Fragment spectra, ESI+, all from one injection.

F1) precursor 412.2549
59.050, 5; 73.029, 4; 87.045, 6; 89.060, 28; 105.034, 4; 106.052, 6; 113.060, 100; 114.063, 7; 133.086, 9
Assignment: Fragments with one fitting formula: 113.060 C6H9O2+, 89.060 C4H9O2+, 87.045 C4H7O2+, 59.050 C3H7O+. Often a marker: 89.060 (polyethylene glycol unit); isomers are possible. Retention time: 7.5 min.

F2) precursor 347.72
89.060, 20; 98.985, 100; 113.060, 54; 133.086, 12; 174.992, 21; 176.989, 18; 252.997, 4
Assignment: Fragments with one fitting formula: 113.060 C6H9O2+, 89.060 C4H9O2+. Often a marker: 89.060 (polyethylene glycol unit); isomers are possible. Retention time: 7.5 min.

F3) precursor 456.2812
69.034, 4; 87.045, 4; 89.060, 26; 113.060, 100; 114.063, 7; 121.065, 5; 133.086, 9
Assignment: Fragments with one fitting formula: 113.060 C6H9O2+, 89.060 C4H9O2+. Often a marker: 89.060 (polyethylene glycol unit); isomers are possible. Retention time: 7.5 min.

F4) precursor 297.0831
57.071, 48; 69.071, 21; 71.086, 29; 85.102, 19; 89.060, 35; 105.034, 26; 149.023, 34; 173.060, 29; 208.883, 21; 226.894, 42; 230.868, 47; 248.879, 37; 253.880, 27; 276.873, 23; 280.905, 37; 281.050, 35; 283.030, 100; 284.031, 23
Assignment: Fragments with one fitting formula: 89.060 C4H9O2+, 85.102 C6H13+, 71.086 C5H11+, 69.071 C5H9+. Often a marker: 89.060 (polyethylene glycol unit); isomers are possible. Retention time: 7.6 min.

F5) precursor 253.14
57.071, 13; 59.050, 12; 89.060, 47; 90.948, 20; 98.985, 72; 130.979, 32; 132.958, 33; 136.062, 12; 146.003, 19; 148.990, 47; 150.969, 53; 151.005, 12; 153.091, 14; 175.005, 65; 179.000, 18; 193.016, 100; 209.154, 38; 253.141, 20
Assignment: Fragments with one fitting formula: 89.060 C4H9O2+, 59.050 C3H7O+. Often a marker: 89.060 (polyethylene glycol unit); isomers are possible. Retention time: 7.6 min.

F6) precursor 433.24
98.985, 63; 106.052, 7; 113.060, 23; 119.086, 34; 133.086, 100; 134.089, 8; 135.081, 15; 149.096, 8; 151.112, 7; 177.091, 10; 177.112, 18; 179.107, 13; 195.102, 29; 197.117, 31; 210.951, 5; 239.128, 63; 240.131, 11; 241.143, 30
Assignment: Fragments with one fitting formula: 119.086 C9H11+, 113.060 C6H9O2+. Retention time: 7.5 min.

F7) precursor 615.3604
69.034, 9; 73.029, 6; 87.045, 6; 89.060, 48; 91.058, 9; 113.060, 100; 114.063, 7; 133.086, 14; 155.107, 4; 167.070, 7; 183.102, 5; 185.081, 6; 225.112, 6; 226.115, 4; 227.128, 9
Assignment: Fragments with one fitting formula: 113.060 C6H9O2+, 89.060 C4H9O2+, 87.045 C4H7O2+, 73.029 C3H5O2+, 69.034 C4H5O+. Often a marker: 89.060 (polyethylene glycol unit); isomers are possible. Retention time: 7.5 min.

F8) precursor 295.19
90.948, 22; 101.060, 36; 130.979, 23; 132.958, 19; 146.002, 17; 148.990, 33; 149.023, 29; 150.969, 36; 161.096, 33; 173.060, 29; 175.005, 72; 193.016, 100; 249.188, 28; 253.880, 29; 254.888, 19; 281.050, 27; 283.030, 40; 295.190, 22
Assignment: Fragments with one fitting formula: 101.060 C5H9O2+. Retention time: 7.6 min.

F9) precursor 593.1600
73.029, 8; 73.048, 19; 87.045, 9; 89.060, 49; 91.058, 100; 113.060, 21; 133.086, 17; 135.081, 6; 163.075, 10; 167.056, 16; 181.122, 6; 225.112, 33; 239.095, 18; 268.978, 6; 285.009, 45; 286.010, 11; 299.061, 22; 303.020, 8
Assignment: Fragments with one fitting formula: 113.060 C6H9O2+, 89.060 C4H9O2+, 87.045 C4H7O2+, 73.029 C3H5O2+. Often a marker: 89.060 (polyethylene glycol unit); isomers are possible. Retention time: 7.5 min.

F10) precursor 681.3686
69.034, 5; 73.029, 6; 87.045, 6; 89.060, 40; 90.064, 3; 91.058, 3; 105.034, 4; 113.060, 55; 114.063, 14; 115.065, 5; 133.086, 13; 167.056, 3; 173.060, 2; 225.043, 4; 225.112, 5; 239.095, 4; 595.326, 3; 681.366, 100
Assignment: Fragments with one fitting formula: 113.060 C6H9O2+, 89.060 C4H9O2+, 87.045 C4H7O2+, 73.029 C3H5O2+, 69.034 C4H5O+. Often a marker: 89.060 (polyethylene glycol unit); isomers are possible. Retention time: 7.5 min.

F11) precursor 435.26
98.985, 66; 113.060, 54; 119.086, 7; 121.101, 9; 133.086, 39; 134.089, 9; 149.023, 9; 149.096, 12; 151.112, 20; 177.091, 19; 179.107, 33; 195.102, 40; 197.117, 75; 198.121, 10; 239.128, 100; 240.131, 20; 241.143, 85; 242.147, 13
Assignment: Fragments with one fitting formula: 121.101 C9H13+, 119.086 C9H11+, 113.060 C6H9O2+. Retention time: 7.6 min.

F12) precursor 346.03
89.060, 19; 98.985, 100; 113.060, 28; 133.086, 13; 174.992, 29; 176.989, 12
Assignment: Fragments with one fitting formula: 113.060 C6H9O2+, 89.060 C4H9O2+. Often a marker: 89.060 (polyethylene glycol unit); isomers are possible. Retention time: 7.5 min.

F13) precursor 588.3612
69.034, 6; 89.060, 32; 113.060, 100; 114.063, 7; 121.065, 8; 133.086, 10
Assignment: Fragments with one fitting formula: 121.065 C8H9O+, 113.060 C6H9O2+, 89.060 C4H9O2+, 69.034 C4H5O+. Often a marker: 89.060 (polyethylene glycol unit); isomers are possible. Retention time: 7.6 min.

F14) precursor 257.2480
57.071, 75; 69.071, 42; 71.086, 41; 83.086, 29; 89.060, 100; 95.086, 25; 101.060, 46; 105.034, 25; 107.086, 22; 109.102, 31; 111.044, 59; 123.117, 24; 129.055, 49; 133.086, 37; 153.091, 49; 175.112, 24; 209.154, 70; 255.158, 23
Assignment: Fragments with one fitting formula: 101.060 C5H9O2+, 89.060 C4H9O2+, 83.086 C6H11+, 71.086 C5H11+, 69.071 C5H9+, 57.071 C4H9+. Often a marker: 89.060 (polyethylene glycol unit); isomers are possible. Retention time: 7.5 min.

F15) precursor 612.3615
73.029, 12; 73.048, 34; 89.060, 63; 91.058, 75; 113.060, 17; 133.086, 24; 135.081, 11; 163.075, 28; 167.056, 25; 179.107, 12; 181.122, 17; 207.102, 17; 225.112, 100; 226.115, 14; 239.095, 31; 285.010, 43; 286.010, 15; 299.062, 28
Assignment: Fragments with one fitting formula: 135.081 C9H11O+, 113.060 C6H9O2+, 89.060 C4H9O2+, 73.029 C3H5O2+. Often a marker: 89.060 (polyethylene glycol unit); isomers are possible. Retention time: 7.5 min.

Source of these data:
Species: Theonella swinhoei
Mass spectrometer: Q Exactive
Material: whole sponge
Strain: yellow chemotype
Study: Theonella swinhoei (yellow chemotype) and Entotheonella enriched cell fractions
